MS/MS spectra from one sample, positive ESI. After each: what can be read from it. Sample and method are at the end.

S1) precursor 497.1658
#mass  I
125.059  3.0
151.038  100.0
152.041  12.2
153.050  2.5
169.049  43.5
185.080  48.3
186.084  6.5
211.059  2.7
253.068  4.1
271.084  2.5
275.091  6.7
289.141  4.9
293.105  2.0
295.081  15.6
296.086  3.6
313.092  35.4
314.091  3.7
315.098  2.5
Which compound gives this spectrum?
Tentatively COc1cc(C(=O)OCC2OC(Oc3cc(OC)c(OC)c(OC)c3)C(O)C(O)C2O)ccc1O or a related isomer (C23H28O12, [M+H]+). Class: Tannins. Observed at 3.3 min.
Annotated peaks: 151.038: C8H7O3+ | 169.049: C8H9O4+ | 185.080: C9H13O4+ | 253.068: C12H13O6+ | 275.091: C15H15O5+ | 289.141: C17H21O4+ | 295.081: C14H15O7+ | 313.092: C14H17O8+
Chance of each structure for C23H28O12 [M+H]+: COc1cc(C(=O)OCC2OC(Oc3cc(OC)c(OC)c(OC)c3)C(O)C(O)C2O)ccc1O 51% | not listed 49%

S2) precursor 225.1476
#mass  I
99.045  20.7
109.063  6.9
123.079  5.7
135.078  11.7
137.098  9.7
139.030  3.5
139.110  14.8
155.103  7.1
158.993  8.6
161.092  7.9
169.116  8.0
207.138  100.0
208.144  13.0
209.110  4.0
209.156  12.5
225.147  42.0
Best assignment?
Best ion formula, uncertain: C13H21O3+. Observed at 3.1 min.
Annotated peaks: 99.045: C5H7O2+ | 139.110: C9H15O+ (C4H6O2 lost) | 207.138: C13H19O2+ (H2O lost) | 225.147: precursor
Chance of each structure for C13H20O3 [M+H]+: CC1C=CC2(O)C(C)(C)CC(=O)CC2(C)O1 14% | 2-butanoyl-3-methoxy-5,5-dimethylcyclohex-2-en-1-one, CCCC(=O)C1=C(OC)CC(C)(C)CC1=O 6% | not listed 80%

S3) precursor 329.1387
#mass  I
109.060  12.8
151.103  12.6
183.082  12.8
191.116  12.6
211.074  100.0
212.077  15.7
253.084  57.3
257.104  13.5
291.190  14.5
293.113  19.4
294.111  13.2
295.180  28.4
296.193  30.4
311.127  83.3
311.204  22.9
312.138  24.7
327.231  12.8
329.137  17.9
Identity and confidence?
C19H21O5+; most likely C19H20O5 as [M+H]+. No structure assigned. Some main peaks are unassigned, so the spectrum may be mixed. Observed at 3.2 min.

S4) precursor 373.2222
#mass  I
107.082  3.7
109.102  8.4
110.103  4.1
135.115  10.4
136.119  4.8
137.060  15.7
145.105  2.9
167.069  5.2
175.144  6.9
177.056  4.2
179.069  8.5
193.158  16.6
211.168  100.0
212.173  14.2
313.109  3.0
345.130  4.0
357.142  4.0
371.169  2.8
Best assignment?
Tentatively CC1=C(CCC(C)OC2OC(CO)C(O)C(O)C2O)C(C)(C)CC(=O)C1 or a related isomer (C19H32O7, [M+H]+). Class: Fatty Acyls. Observed at 3.2 min.
Annotated peaks: 109.102: C8H13+ | 137.060: C8H9O2+ | 167.069: C9H11O3+ | 177.056: C10H9O3+ | 179.069: C10H11O3+ | 193.158: C13H21O+ | 211.168: C13H23O2+
Chance of each structure for C19H32O7 [M+H]+: CC1=C(CCC(C)OC2OC(CO)C(O)C(O)C2O)C(C)(C)CC(=O)C1 51% | not listed 49%

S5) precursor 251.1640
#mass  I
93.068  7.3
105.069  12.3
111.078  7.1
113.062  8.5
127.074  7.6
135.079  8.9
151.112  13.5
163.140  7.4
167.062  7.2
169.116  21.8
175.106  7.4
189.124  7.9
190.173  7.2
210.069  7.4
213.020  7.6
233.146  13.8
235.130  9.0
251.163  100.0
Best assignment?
Best ion formula, uncertain: C15H23O3+. Observed at 3.1 min.

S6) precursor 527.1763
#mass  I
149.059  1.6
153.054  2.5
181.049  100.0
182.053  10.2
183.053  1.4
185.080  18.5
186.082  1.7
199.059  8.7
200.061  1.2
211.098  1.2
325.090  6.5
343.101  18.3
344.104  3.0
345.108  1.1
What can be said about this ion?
Tentatively COc1cc(C(=O)OCC2OC(Oc3cc(OC)c(OC)c(OC)c3)C(O)C(O)C2O)cc(OC)c1O or a related isomer (C24H30O13, [M+H]+). Class: Tannins. Observed at 3.3 min.
Annotated peaks: 181.049: C9H9O4+ | 185.080: C9H13O4+ | 199.059: C9H11O5+ | 325.090: C15H17O8+ | 343.101: C15H19O9+
Chance of each structure for C24H30O13 [M+H]+: COc1cc(C(=O)OCC2OC(Oc3cc(OC)c(OC)c(OC)c3)C(O)C(O)C2O)cc(OC)c1O 12% | COc1cc(OC)c(OC2OC(COC(=O)c3cc(OC)c(O)c(OC)c3)C(O)C(O)C2O)c(OC)c1 (in silico) 4% | not listed 84%

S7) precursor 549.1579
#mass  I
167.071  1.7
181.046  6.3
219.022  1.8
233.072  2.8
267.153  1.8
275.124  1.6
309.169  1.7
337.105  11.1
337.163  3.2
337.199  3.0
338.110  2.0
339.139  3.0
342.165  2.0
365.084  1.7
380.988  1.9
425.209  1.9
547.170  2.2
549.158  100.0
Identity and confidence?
Best ion formula, uncertain: C24H30NaO13+. This scan alone may not settle the call. Observed at 3.3 min.
Annotated peaks: 167.071: C9H11O3+ | 181.046: C7H10NaO4+ | 275.124: C14H20NaO4+ | 337.105: C18H18NaO5+ | 339.139: C15H24NaO7+ | 549.158: precursor

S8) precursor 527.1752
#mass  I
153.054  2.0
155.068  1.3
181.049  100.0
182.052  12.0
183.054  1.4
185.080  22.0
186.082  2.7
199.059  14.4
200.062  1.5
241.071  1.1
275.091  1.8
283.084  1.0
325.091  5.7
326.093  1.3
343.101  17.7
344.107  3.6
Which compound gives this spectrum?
Tentatively COc1cc(C(=O)OCC2OC(Oc3cc(OC)c(OC)c(OC)c3)C(O)C(O)C2O)cc(OC)c1O or a related isomer (C24H30O13, [M+H]+). Class: Tannins. Observed at 3.2 min.
Annotated peaks: 181.049: C9H9O4+ | 185.080: C9H13O4+ | 199.059: C9H11O5+ | 325.091: C15H17O8+ | 343.101: C15H19O9+
Chance of each structure for C24H30O13 [M+H]+: COc1cc(C(=O)OCC2OC(Oc3cc(OC)c(OC)c(OC)c3)C(O)C(O)C2O)cc(OC)c1O 12% | COc1cc(OC)c(OC2OC(COC(=O)c3cc(OC)c(O)c(OC)c3)C(O)C(O)C2O)c(OC)c1 (in silico) 4% | not listed 84%

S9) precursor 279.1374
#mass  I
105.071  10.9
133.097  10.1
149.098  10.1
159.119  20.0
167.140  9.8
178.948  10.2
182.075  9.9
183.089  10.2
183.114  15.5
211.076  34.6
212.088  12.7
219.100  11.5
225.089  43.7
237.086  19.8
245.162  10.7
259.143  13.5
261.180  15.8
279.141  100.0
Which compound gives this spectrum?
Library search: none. Formula: undetermined. Neutral losses: C5H8 to 211.076. Observed at 3.3 min.

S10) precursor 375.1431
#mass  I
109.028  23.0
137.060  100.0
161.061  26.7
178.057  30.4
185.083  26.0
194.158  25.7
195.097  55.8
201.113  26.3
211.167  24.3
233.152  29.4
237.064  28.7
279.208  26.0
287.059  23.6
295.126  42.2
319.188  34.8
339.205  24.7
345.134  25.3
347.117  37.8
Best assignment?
Composition C20H23O7+; not identified further. This scan alone may not settle the call. Some main peaks are unassigned, so the spectrum may be mixed. Observed at 3.2 min.

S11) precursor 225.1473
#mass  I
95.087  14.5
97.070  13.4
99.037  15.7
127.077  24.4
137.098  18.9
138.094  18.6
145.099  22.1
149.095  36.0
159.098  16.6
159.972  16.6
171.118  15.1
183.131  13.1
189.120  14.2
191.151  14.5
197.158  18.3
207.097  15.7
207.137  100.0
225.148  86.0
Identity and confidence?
Best ion formula, uncertain: C13H21O3+. Observed at 3.2 min.

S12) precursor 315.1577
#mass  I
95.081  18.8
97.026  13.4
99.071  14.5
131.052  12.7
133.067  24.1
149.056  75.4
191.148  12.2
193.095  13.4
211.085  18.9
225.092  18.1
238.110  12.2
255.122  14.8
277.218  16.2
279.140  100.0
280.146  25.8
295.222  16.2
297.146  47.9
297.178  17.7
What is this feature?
C19H23O4+; most likely C19H22O4 as [M+H]+. No structure assigned. Some main peaks are unassigned, so the spectrum may be mixed. Observed at 3.3 min.

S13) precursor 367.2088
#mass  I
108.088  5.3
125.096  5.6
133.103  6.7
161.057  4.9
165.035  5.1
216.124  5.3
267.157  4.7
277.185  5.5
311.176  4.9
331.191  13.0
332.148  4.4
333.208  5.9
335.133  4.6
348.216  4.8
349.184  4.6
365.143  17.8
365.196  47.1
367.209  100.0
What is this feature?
Best ion formula, uncertain: C18H32NaO6+. This scan alone may not settle the call. Observed at 3.2 min.

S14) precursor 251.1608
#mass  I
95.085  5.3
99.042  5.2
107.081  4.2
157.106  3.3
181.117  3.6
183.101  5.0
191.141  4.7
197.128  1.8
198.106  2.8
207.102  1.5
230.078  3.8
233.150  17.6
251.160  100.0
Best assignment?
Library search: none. Ranked ion formulas (unconfirmed): C10H23N2O5+, score 0.58. If right, neutral C10H22N2O5, [M+H]+. If C10H23N2O5+: peaks explained: 233.150 C10H21N2O4+, 197.128 C10H17N2O2+, 181.117 C6H17N2O4+, 107.081 C3H11N2O2+, 95.085 C7H11+. Neutral losses: H2O to 233.150, 3 H2O to 197.128, C2H4O2 to 191.141. Observed at 3.4 min.

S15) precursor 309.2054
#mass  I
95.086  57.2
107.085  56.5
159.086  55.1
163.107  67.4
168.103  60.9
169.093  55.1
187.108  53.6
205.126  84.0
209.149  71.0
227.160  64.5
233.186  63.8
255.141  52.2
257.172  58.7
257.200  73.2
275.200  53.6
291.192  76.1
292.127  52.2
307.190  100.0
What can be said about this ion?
Best ion formula, uncertain: C18H29O4+. Some main peaks are unassigned, so the spectrum may be mixed. Observed at 3.4 min.

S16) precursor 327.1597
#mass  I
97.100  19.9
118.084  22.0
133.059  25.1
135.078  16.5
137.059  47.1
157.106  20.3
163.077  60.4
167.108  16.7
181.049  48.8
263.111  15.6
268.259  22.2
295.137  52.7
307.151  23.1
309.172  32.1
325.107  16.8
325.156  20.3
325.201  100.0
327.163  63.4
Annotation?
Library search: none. Formula: undetermined. By mass alone: 97.100 C7H13+. Observed at 3.3 min.

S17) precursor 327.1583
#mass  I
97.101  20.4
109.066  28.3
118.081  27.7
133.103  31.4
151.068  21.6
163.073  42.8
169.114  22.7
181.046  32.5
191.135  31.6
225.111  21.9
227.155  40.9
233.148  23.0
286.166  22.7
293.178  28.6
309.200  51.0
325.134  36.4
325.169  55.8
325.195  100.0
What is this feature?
Composition C20H23O4+; not identified further. This scan alone may not settle the call. Some main peaks are unassigned, so the spectrum may be mixed. Observed at 3.3 min.

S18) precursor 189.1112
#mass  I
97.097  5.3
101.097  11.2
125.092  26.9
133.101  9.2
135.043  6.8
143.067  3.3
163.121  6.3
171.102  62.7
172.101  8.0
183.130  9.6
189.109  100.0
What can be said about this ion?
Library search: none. Formula: undetermined. By mass alone: 101.097 C6H13O+. Observed at 3.1 min.

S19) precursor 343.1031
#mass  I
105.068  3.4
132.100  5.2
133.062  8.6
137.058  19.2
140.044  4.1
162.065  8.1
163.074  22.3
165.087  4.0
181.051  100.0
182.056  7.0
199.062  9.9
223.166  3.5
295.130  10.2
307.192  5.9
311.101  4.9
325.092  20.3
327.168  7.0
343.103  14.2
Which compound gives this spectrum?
Best ion formula, uncertain: C15H19O9+. Observed at 3.3 min.
Annotated peaks: 163.074: C10H11O2+ | 181.051: C9H9O4+ | 325.092: C15H17O8+ (H2O lost) | 343.103: precursor

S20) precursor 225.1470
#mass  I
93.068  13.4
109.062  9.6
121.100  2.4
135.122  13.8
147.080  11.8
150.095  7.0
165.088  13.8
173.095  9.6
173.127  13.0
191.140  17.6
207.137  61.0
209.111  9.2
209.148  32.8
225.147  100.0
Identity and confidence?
Composition C13H21O3+; not identified further. This scan alone may not settle the call. Observed at 3.2 min.

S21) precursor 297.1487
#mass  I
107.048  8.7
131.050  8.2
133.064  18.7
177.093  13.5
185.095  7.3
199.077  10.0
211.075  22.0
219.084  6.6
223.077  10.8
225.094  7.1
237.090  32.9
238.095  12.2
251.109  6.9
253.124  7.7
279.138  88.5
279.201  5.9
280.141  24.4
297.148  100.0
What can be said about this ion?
C19H21O3+; most likely C19H20O3 as [M+H]+. No structure assigned. Observed at 3.3 min.
Annotated peaks: 107.048: C7H7O+ | 131.050: C9H7O+ | 133.064: C9H9O+ | 185.095: C13H13O+ | 199.077: C13H11O2+ (C6H10O lost) | 211.075: C14H11O2+ (C5H10O lost) | 223.077: C15H11O2+ (C4H10O lost) | 237.090: C16H13O2+ (C3H8O lost) | 279.138: C19H19O2+ (H2O lost) | 297.148: precursor
Chance of each structure for C19H20O3 [M+H]+: Oc1ccc2cc1Oc1ccc(cc1)CCC(O)CCC=C2 (in silico) 11% | Acerogenin L, O=C1CCCCc2ccc(cc2)Oc2cc(ccc2O)CC1 9% | Oc1ccc2cc1-c1cc(ccc1O)CCC(O)CC=CC2 (in silico) 3% | not listed 77%

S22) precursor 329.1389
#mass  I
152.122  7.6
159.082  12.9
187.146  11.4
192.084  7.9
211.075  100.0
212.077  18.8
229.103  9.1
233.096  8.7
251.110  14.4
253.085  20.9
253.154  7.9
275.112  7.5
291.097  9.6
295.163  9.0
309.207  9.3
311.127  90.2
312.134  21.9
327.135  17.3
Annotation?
Best ion formula, uncertain: C19H21O5+. Observed at 3.2 min.
Annotated peaks: 211.075: C14H11O2+ | 229.103: C18H13+ | 233.096: C17H13O+ (C2H8O4 lost) | 253.085: C16H13O3+ (C3H8O2 lost) | 311.127: C19H19O4+ (H2O lost)

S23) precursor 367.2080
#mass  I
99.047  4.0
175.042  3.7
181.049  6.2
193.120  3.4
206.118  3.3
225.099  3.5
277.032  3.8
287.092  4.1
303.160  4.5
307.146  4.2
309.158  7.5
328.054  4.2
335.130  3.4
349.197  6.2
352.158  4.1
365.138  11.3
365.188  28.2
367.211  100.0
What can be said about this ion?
Best ion formula, uncertain: C18H32NaO6+. This scan alone may not settle the call. Observed at 3.2 min.

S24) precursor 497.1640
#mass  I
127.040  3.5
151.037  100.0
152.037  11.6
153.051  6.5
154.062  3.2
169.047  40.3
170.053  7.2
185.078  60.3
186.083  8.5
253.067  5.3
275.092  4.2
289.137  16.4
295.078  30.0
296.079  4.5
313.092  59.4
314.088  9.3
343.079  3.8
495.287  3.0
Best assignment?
Composition C23H29O12+; not identified further. This scan alone may not settle the call. Some main peaks are unassigned, so the spectrum may be mixed. Observed at 3.3 min.

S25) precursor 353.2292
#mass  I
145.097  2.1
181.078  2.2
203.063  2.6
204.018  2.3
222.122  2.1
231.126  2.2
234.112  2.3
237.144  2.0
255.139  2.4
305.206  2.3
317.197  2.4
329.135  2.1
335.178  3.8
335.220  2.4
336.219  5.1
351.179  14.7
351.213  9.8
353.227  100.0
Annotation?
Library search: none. Formula: undetermined. Neutral losses: H2O to 335.220. Observed at 3.3 min.

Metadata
Acquired on: maXis
Run type: blank
Title: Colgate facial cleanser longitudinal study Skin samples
Keywords: Facial cleanser, skin, temporal
Repository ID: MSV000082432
